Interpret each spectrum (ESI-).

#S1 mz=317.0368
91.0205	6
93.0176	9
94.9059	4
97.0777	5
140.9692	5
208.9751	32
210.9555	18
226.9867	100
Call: Reads as inorganic or metal-containing ion. Confidence 0.80. Eluted at 153 s.

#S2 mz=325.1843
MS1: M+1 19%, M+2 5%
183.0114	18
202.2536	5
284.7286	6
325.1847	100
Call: Tentative composition C18H29O3S-. Eluted at 122 s.

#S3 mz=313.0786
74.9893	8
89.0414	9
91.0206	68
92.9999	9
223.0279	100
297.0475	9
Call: Formula candidates: C14H18ClN2O2S- 0.25. Eluted at 132 s.

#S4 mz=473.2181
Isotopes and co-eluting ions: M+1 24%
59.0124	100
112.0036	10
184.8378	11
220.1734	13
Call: Tentative composition C26H33O8-. A better scan would help confirm this. Eluted at 94 s.

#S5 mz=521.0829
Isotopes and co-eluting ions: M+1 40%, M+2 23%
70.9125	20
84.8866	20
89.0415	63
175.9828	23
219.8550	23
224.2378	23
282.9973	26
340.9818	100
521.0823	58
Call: Reads as inorganic or metal-containing ion. Confidence 0.65. Eluted at 140 s.

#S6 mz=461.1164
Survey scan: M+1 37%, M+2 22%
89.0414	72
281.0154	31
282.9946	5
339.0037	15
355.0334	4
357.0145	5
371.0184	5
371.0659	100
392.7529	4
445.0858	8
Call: Formula candidates: C25H19ClFN4O2- 0.14. Eluted at 96 s.

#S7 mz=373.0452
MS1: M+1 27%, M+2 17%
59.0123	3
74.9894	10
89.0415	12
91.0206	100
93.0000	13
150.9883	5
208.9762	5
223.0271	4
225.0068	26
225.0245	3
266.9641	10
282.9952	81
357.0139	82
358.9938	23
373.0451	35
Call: Formula candidates: C12H13N4O8S- 0.19. Eluted at 141 s.

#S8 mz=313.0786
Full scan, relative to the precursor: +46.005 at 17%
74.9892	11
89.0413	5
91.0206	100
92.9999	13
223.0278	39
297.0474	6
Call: Formula candidates: C14H18ClN2O2S- 0.30. Eluted at 141 s.

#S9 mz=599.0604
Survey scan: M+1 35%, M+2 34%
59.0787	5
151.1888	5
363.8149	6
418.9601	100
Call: Reads as inorganic or metal-containing ion. Confidence 0.65. Eluted at 139 s.

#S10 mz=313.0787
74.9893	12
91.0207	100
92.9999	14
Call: Formula candidates: C14H18ClN2O2S- 0.13. Eluted at 99 s.

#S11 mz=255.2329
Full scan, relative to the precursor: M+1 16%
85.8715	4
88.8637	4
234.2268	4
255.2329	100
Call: Tentative composition C16H31O2-. Eluted at 106 s.

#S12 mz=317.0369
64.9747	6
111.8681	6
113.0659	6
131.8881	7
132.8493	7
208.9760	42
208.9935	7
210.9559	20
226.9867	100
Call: Reads as inorganic or metal-containing ion. Confidence 0.80. Eluted at 132 s.

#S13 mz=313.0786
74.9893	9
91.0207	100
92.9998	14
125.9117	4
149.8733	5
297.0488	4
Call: Formula candidates: C14H18ClN2O2S- 0.16. Eluted at 82 s.

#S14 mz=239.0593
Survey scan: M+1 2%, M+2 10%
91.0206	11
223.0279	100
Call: Formula candidates: C11H12ClN2O2- 0.67. If right, neutral C11H13ClN2O2, [M-H]-. Eluted at 142 s.

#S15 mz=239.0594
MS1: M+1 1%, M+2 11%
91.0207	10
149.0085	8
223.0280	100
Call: Formula candidates: C11H12ClN2O2- 0.19. Eluted at 122 s.

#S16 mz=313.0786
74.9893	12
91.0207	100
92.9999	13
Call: Formula candidates: C14H18ClN2O2S- 0.42. Eluted at 150 s.

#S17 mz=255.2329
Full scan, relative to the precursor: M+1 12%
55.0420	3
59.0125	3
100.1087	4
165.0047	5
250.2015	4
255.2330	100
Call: Tentative composition C16H31O2-. Eluted at 81 s.

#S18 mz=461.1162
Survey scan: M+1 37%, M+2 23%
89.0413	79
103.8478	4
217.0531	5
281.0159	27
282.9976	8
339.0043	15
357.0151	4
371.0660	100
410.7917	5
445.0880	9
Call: Formula candidates: C25H19ClFN4O2- 0.14. Eluted at 79 s.

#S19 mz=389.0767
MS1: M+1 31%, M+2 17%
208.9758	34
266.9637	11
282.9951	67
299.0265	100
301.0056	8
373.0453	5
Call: Formula candidates: C13H17N4O8S- 0.09. Eluted at 119 s.

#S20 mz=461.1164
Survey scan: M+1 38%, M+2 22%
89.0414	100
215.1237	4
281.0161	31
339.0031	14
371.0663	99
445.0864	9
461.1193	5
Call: Formula candidates: C25H19ClFN4O2- 0.14. Eluted at 104 s.

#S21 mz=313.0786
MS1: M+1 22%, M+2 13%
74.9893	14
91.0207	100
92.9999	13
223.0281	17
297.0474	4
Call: Formula candidates: C14H18ClN2O2S- 0.08. Eluted at 116 s.

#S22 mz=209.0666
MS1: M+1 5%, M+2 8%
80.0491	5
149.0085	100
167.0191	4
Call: Formula candidates: C6H8F3N4O- 0.78. If right, neutral C6H9F3N4O, [M-H]-. Eluted at 130 s.

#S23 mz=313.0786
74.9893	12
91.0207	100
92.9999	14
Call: Formula candidates: C14H18ClN2O2S- 0.13. Eluted at 108 s.

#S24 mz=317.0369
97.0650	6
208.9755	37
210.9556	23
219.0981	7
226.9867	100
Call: Reads as inorganic or metal-containing ion. Confidence 0.80. Eluted at 75 s.

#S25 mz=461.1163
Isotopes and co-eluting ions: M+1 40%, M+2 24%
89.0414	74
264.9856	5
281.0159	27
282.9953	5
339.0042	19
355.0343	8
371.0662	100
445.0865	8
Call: Formula candidates: C25H19ClFN4O2- 0.14. Eluted at 129 s.

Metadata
Organism: Homo sapiens
Acquired on: Thermo Scientific Q Exactive Orbitrap
Method: lipidomics negative mode
Clinical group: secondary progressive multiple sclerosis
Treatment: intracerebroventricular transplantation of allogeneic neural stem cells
Material: cerebrospinal fluid
Time: run-in end (before transplantation)
This injection: time group: REND
Dataset: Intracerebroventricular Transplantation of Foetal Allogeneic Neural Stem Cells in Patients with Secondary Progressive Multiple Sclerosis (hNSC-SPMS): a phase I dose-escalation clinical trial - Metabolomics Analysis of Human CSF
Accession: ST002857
